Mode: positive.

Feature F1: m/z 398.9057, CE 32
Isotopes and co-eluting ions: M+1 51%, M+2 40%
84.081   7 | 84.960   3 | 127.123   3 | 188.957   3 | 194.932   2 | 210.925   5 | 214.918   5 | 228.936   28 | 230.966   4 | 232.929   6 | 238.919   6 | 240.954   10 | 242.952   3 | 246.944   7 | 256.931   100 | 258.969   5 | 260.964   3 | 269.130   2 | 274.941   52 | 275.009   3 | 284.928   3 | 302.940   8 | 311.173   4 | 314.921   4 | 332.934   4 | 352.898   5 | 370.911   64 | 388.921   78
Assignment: Likely inorganic or metal-containing ion. Confidence 0.80. RT = 0.5 min

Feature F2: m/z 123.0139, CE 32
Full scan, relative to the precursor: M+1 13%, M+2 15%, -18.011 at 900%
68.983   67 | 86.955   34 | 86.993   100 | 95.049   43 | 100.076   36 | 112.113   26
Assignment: Likely magnesium adduct ion: MgCH7O5+. Confidence 0.66. RT = 0.5 min

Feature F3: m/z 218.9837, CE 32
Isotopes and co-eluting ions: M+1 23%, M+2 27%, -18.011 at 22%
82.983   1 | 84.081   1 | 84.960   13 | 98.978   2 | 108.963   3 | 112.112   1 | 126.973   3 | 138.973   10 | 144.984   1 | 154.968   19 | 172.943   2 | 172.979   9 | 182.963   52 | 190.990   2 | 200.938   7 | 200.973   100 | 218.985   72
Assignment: Likely inorganic or metal-containing ion. Confidence 0.80. RT = 0.5 min

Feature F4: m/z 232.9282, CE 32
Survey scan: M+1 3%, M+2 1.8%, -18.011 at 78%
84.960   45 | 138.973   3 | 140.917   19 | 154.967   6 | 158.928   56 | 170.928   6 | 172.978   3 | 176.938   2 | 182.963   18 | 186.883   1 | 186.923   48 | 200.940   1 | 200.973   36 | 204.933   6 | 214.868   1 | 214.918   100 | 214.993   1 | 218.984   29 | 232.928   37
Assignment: Tentative composition C4H3NaO6PS+. Confidence 0.51. RT = 0.5 min.
Peaks: 232.928 C4H3NaO6PS+ precursor; 214.918 C4HNaO5PS+; 204.933 C3H3NaO5PS+; 186.923 C3HNaO4PS+; 170.928 C3HNaO3PS+; 158.928 C2HNaO3PS+

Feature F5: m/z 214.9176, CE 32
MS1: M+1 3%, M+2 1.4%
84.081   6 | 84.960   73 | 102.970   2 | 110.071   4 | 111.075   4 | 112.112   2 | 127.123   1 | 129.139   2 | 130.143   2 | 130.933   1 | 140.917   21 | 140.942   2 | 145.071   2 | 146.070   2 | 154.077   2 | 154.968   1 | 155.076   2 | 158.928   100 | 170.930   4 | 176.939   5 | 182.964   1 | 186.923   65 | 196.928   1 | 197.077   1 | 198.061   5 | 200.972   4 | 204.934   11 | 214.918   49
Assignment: Likely inorganic or metal-containing ion. Confidence 0.80. RT = 0.5 min

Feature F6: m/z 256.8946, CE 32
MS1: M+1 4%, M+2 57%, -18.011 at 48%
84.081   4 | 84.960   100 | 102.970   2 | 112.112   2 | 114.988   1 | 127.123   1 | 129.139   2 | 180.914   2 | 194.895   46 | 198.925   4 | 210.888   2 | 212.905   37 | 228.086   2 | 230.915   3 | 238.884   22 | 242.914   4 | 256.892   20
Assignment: Likely inorganic or metal-containing ion. Confidence 0.80. RT = 0.5 min

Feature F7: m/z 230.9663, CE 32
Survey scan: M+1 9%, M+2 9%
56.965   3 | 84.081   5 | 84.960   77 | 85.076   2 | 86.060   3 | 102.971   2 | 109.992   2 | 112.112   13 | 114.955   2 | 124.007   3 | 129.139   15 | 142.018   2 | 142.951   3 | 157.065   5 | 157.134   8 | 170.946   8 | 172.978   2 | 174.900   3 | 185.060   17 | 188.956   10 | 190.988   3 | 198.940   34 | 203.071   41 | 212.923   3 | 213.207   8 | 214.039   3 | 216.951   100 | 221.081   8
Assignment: Likely inorganic or metal-containing ion. A better scan would help confirm this. Confidence 0.78. RT = 0.5 min

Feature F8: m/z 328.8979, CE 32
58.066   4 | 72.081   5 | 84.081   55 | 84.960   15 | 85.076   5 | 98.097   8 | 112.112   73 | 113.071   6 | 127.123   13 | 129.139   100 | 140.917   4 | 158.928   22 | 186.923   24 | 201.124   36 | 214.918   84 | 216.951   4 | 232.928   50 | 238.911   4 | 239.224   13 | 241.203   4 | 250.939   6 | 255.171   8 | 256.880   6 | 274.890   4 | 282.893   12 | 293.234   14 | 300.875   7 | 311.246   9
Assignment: Likely inorganic or metal-containing ion. A better scan would help confirm this. Confidence 0.78. The spectrum may be mixed. RT = 0.5 min

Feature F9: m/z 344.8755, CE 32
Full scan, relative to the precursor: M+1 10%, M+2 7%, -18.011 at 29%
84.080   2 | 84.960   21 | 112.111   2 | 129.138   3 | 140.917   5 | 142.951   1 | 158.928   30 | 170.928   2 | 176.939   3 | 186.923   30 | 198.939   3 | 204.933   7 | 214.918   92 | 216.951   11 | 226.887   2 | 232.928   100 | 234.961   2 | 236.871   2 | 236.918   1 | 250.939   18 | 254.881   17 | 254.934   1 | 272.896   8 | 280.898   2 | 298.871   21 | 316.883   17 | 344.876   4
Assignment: Likely inorganic or metal-containing ion. Confidence 0.80. RT = 0.5 min

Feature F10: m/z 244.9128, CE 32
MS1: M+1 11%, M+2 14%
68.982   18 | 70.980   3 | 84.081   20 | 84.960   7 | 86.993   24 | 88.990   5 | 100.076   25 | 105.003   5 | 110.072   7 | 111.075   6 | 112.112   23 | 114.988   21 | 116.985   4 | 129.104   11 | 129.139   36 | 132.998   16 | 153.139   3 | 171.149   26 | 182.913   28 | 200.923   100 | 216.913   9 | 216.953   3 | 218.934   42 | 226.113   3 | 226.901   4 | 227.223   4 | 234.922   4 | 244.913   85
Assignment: Neutral losses: CO2 to 200.923. RT = 0.5 min

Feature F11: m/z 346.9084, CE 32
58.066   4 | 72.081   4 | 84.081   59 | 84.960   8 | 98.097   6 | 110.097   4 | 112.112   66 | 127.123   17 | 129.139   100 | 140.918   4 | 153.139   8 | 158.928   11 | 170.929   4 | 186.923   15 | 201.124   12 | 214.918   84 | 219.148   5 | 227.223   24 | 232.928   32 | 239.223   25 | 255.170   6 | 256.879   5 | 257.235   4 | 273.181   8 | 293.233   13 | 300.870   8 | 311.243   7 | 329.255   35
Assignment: Likely inorganic or metal-containing ion. A better scan would help confirm this. Confidence 0.78. The spectrum may be mixed. RT = 0.5 min

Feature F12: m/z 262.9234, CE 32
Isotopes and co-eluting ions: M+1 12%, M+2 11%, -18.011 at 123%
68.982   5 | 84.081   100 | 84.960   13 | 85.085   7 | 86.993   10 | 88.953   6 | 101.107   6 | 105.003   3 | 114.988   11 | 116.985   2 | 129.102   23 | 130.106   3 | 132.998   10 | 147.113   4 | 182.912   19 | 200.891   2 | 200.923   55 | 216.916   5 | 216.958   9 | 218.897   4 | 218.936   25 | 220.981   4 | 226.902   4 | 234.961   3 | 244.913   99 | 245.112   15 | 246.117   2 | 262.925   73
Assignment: Neutral losses: H2O to 244.913. RT = 0.5 min

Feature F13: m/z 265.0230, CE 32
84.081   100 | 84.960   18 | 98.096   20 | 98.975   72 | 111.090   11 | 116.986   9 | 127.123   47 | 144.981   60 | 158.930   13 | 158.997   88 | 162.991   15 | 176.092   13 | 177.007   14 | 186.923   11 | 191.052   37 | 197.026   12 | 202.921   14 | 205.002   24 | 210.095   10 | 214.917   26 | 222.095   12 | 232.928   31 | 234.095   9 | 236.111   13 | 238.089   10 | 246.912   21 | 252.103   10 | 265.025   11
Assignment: Likely calcium adduct ion: CaC7H13O8+. A better scan would help confirm this. Confidence 0.90. The spectrum may be mixed. RT = 0.5 min

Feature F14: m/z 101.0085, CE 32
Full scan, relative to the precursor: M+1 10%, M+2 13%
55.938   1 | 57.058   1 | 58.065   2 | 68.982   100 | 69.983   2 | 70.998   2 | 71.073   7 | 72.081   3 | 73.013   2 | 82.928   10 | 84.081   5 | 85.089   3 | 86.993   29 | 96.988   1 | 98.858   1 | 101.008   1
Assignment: Likely magnesium adduct ion: MgC2H5O3+. Confidence 0.76. RT = 0.5 min

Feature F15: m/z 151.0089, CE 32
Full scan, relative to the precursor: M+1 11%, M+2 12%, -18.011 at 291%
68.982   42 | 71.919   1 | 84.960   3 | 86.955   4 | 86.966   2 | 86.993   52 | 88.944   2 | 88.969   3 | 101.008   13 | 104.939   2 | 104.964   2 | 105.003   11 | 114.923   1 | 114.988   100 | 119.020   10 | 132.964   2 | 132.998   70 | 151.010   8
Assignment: Likely magnesium adduct ion: MgC2H7O6+. Confidence 0.72. RT = 0.5 min

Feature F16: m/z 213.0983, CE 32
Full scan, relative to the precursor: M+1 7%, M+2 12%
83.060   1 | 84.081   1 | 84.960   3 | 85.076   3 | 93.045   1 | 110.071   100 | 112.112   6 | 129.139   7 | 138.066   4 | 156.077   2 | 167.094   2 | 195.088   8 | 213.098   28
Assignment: Tentatively Histidylglycine, NC(Cc1c[nH]cn1)C(=O)NCC(=O)O or a related isomer (C8H12N4O3, [M+H]+). Class: Carboxylic acids and derivatives. Confidence 0.67. RT = 0.5 min.
Peaks: 213.098 C8H13N4O3+ precursor; 195.088 C8H11N4O2+; 138.066 C6H8N3O+; 110.071 C5H8N3+
Chance of each structure for C8H12N4O3 [M+H]+: 67% Histidylglycine, NC(Cc1c[nH]cn1)C(=O)NCC(=O)O; 33% not listed

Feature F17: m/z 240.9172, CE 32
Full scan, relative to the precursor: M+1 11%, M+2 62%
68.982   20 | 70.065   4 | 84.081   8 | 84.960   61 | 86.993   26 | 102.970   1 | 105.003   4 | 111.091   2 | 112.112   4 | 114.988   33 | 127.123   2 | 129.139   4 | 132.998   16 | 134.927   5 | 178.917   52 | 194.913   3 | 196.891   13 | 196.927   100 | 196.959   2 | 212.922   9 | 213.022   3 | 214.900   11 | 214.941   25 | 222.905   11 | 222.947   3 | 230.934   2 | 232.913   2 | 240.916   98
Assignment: Likely inorganic or metal-containing ion. Confidence 0.80. RT = 0.5 min

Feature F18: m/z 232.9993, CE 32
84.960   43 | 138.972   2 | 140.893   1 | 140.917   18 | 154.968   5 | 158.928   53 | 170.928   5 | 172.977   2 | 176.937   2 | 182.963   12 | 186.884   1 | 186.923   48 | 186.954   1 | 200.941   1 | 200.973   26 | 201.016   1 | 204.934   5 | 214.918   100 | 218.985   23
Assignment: Likely inorganic or metal-containing ion. Confidence 0.80. The spectrum may be mixed. RT = 0.5 min

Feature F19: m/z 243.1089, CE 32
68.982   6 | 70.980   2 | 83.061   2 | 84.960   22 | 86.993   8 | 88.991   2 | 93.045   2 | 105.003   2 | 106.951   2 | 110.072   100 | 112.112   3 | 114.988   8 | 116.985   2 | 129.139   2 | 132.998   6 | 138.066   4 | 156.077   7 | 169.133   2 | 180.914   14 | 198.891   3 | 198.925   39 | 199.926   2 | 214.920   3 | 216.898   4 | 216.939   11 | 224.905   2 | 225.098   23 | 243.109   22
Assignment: Composition C9H15N4O4+; not identified further. Class: Carboxylic acids and derivatives. A better scan would help confirm this. Confidence 0.97. The spectrum may be mixed. RT = 0.5 min.
Peaks: 243.109 C9H15N4O4+ precursor; 225.098 C9H13N4O3+; 156.077 C6H10N3O2+; 138.066 C6H8N3O+; 110.072 C5H8N3+

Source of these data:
Organism or sample type: Homo sapiens
Acquired on: Thermo Q Exactive HF-X Orbitrap
Study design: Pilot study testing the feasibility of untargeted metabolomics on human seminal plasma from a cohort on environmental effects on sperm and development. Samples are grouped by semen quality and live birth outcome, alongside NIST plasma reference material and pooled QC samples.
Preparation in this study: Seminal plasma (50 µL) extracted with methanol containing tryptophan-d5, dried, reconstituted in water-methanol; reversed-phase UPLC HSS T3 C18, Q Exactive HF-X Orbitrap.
This injection: clinical group: low semen quality; material: seminal plasma; birth outcome: Not-live birth
Dataset: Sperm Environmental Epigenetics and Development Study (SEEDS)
